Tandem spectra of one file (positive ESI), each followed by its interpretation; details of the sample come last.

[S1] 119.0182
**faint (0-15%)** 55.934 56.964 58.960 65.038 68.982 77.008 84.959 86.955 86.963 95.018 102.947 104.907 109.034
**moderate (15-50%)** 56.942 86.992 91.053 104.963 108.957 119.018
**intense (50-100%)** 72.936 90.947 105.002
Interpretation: Reads as magnesium adduct ion (MgC2H7O4+). Confidence 0.87. Eluted at 7.7 min.

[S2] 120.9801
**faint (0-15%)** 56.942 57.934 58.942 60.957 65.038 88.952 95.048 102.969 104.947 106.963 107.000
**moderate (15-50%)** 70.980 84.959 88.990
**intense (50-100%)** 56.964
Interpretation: Reads as inorganic or metal-containing ion. Confidence 0.80. Eluted at 7.7 min.

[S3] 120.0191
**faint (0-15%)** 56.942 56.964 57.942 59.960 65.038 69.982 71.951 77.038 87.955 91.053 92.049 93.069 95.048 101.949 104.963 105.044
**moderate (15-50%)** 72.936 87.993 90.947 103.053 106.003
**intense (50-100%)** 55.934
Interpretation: Losses from the precursor: CH4O to 87.993. Fragments with one fitting formula: 65.038 C5H5+. Formula: undetermined. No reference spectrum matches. Eluted at 7.7 min.

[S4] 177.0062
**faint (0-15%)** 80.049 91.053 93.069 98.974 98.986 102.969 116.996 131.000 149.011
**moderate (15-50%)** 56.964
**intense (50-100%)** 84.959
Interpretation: Reads as calcium adduct ion (CaC4H9O5+). Confidence 0.90. Eluted at 7.7 min.

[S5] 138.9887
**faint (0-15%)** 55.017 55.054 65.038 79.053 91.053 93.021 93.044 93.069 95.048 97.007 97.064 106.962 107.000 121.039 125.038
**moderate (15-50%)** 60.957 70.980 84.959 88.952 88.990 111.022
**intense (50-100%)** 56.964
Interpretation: Reads as calcium adduct ion (CaC5H7S+). Confidence 0.64. Eluted at 7.7 min.

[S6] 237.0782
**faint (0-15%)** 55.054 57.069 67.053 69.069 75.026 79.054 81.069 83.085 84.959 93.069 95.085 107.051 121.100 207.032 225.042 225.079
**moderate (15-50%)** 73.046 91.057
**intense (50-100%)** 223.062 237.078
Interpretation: Reads as siloxane background ion. Confidence 0.95. Eluted at 7.7 min.

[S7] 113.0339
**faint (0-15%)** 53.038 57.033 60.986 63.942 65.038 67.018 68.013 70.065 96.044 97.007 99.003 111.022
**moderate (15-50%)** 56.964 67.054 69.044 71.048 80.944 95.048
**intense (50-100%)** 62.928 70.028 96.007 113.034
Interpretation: Composition C4H5N2O2+; not identified further. This scan alone may not settle the call. Eluted at 7.7 min.

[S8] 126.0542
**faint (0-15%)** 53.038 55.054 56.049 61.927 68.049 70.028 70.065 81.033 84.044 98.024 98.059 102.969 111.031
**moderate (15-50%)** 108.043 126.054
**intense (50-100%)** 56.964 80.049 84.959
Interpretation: Likely formula C6H7NO2 ([M+H]+, ion C6H8NO2+). Some main peaks are unassigned, so the spectrum may be mixed. Eluted at 7.7 min.

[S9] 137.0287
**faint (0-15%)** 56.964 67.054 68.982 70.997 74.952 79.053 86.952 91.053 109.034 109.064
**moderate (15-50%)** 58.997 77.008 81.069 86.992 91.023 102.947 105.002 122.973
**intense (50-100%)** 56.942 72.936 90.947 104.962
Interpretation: Losses from the precursor: CH4O to 105.002, CH2O2 to 91.023, C2H4O2 to 77.008. Fragments with one fitting formula: 91.053 C7H7+. Formula: undetermined. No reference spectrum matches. Eluted at 7.7 min.

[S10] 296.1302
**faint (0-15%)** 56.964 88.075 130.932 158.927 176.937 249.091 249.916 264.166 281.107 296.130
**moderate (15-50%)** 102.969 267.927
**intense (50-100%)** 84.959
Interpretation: Composition C15H22NO3S+; not identified further. This scan alone may not settle the call. Some main peaks are unassigned, so the spectrum may be mixed. Eluted at 7.7 min.

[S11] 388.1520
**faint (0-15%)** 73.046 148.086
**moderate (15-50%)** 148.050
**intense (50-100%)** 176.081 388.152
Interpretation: Tentatively 4'-hydroxytrazodone, O=c1n(CCCN2CCN(c3ccc(O)c(Cl)c3)CC2)nc2ccccn12 or a related isomer (C19H22ClN5O2, [M+H]+). Class: Diazinanes. Confidence 0.53. Eluted at 7.7 min.
Peaks:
- m/z 388.152 precursor
- m/z 176.081 C9H10N3O+
- m/z 148.086 C8H10N3+
- m/z 148.050 C7H6N3O+
Ranked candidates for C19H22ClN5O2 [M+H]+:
- 4'-hydroxytrazodone, O=c1n(CCCN2CCN(c3ccc(O)c(Cl)c3)CC2)nc2ccccn12 (0.37)
- O=c1n(CCC[N+]2([O-])CCN(c3cccc(Cl)c3)CC2)nc2ccccn12 (0.04)
- not listed (0.59)

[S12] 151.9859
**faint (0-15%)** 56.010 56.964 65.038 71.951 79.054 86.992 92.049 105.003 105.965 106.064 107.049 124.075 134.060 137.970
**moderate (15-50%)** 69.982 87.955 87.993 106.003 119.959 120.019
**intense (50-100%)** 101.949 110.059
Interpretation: Losses from the precursor: CH4O to 119.959. Formula: undetermined. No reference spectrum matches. Eluted at 7.7 min.

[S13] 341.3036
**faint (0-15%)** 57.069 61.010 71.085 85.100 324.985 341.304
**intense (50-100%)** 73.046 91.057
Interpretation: Composition C21H41O3+; not identified further. This scan alone may not settle the call. Some main peaks are unassigned, so the spectrum may be mixed. Eluted at 7.7 min.

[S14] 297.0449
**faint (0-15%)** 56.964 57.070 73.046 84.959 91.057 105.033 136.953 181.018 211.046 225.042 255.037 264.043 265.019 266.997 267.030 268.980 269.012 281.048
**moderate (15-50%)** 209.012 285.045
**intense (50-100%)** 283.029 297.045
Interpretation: Candidate ion formulas, none certain: C13H14ClN2O2S+, score 0.31. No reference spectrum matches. Eluted at 7.8 min.

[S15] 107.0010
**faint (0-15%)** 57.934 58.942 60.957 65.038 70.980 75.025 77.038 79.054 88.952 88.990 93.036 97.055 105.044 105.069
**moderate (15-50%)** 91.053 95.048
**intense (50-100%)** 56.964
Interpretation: Losses from the precursor: 2 H2O to 70.980. Formula: undetermined. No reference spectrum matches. Eluted at 7.8 min.

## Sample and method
Source: Homo sapiens
Instrument: Orbitrap Fusion Lumos
Study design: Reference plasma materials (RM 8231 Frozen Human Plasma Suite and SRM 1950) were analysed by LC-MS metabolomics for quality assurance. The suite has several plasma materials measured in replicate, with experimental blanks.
Material: plasma (NIST SRM 1950)
Extract: cold ethanol protein precipitation
Method: C18 HSS T3, positive mode
Study: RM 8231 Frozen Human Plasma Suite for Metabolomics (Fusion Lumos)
